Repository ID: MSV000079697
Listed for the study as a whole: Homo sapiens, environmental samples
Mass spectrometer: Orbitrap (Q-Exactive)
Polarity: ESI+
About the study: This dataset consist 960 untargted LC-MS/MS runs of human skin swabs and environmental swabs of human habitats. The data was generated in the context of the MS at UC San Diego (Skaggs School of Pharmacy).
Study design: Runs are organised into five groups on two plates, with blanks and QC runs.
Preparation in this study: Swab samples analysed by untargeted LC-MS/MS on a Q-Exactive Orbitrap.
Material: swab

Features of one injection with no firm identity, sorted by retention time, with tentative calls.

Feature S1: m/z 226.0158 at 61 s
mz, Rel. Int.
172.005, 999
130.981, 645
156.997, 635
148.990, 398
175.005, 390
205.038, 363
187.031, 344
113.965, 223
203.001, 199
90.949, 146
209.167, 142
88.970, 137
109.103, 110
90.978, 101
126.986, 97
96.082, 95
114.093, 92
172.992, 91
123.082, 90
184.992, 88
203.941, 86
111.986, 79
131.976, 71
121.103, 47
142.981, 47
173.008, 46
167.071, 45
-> Likely iron adduct ion: FeC5H15N2O2Cl+.

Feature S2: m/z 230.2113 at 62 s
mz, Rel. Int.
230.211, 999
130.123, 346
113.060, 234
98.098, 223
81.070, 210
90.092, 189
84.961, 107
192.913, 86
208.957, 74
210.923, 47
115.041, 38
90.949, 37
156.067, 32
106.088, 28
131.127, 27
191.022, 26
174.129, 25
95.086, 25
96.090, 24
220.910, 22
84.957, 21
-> Likely formula C13H27NO2 ([M+H]+, ion C13H28NO2+).
Peak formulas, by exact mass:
  m/z 81.070 C6H9+
  m/z 90.092 C4H12NO+
  m/z 95.086 C7H11+
  m/z 113.060 C6H9O2+
  m/z 130.123 C7H16NO+
  m/z 230.211 C13H28NO2+ (precursor)

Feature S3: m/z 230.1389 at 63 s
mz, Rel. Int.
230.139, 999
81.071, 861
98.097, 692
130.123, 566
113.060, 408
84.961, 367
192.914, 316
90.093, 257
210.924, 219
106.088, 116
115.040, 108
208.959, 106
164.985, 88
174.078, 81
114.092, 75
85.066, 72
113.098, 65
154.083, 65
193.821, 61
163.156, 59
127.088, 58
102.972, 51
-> Best ion formula, uncertain: C11H20NO4+.

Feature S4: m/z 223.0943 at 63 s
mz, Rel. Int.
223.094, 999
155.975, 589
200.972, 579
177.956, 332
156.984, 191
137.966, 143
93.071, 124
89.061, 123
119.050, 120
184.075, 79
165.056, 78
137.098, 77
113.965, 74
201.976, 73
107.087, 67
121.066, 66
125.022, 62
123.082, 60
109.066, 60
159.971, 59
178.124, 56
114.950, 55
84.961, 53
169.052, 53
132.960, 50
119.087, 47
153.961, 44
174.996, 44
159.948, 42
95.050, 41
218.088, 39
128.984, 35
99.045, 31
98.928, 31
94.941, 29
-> Best ion formula, uncertain: C10H16NaO4+. This scan alone may not settle the call. Some main peaks are unassigned, so the spectrum may be mixed.

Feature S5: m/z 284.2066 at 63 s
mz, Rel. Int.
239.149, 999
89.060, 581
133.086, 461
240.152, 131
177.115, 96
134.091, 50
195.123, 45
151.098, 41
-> [M+NH4]+ of C12H26O6; best candidate, uncertain: 3,6,9,12,15-Pentaoxaheptadecan-1-ol, CCOCCOCCOCCOCCOCCO.
Peak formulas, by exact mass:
  m/z 89.060 C4H9O2+
  m/z 133.086 C6H13O3+
  m/z 195.123 C8H19O5+ (C4H11NO lost)
  m/z 239.149 C10H23O6+ (C2H7N lost)
Ranked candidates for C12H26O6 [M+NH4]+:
  55% 3,6,9,12,15-Pentaoxaheptadecan-1-ol, CCOCCOCCOCCOCCOCCO
  45% other

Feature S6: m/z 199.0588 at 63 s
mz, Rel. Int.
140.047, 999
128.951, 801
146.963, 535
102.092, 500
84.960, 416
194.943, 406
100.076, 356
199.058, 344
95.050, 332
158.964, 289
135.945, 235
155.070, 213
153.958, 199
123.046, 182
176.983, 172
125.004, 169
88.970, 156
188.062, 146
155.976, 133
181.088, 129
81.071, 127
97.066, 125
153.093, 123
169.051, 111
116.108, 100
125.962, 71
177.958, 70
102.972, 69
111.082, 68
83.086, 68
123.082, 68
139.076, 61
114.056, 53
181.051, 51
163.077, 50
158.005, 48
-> Precursor loses CO2 to 155.070. Small ions: 95.050 C6H7O+. No formula scored well. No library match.

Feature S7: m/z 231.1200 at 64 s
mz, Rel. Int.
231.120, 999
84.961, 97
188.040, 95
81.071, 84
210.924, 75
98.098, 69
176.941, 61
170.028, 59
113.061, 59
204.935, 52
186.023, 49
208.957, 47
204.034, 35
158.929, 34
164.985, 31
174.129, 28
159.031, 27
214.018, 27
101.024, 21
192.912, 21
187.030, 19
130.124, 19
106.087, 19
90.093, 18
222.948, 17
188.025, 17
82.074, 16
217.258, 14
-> The ion is C9H20NaO5+. This ion alone may not settle the call.

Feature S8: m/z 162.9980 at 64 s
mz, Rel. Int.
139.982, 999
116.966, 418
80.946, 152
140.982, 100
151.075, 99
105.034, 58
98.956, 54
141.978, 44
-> Reads as inorganic or metal-containing ion.

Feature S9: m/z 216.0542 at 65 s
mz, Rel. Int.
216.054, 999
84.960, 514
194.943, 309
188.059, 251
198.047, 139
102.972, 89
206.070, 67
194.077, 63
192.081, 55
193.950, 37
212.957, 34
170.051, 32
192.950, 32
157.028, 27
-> Likely calcium adduct ion: CaC8H13N2ONa+.

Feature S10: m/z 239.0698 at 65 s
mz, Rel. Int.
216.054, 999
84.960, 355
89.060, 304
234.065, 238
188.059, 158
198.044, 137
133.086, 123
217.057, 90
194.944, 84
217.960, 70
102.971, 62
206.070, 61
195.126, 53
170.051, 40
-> Likely calcium adduct ion: CaC9H15N2O3+.

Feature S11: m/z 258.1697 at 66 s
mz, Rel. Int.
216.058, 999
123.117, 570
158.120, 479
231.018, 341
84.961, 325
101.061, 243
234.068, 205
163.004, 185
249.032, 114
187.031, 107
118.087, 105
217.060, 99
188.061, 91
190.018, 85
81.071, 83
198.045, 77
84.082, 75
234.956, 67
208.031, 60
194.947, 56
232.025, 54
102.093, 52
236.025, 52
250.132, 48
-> Small ions: 118.087 C5H12NO2+, 84.082 C5H10N+. No formula scored well. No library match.

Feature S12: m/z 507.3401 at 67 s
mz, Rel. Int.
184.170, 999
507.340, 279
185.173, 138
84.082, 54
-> Best ion formula, uncertain: C26H48N2NaO6+. This ion alone may not settle the call.
Peak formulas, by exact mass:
  m/z 184.170 C11H22NO+
  m/z 507.340 C26H48N2NaO6+ (precursor)

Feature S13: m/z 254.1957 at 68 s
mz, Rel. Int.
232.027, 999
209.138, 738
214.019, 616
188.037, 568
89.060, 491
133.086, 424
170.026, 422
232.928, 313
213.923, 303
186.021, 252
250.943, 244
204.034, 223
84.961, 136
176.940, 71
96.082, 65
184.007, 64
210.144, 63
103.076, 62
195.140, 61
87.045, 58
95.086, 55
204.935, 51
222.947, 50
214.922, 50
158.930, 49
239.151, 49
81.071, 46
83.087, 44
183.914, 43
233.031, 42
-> Best ion formula, uncertain: C11H28NO5+. This scan alone may not settle the call. Some main peaks are unassigned, so the spectrum may be mixed.

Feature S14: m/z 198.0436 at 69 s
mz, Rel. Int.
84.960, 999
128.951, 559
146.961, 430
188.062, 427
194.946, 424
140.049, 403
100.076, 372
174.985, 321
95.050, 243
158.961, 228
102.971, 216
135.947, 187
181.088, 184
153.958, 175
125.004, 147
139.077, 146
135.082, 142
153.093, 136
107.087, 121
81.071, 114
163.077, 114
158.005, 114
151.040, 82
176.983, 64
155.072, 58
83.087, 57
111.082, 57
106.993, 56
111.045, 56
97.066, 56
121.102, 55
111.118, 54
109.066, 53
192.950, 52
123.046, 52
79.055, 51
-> Small ions: 100.076 C5H10NO+, 95.050 C6H7O+. No formula scored well. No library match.

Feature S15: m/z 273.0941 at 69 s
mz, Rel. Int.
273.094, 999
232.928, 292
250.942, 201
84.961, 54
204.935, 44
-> Reads as inorganic or metal-containing ion.

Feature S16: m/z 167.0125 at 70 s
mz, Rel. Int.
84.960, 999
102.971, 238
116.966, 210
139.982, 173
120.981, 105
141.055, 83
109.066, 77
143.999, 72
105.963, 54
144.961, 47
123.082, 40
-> Reads as inorganic or metal-containing ion.
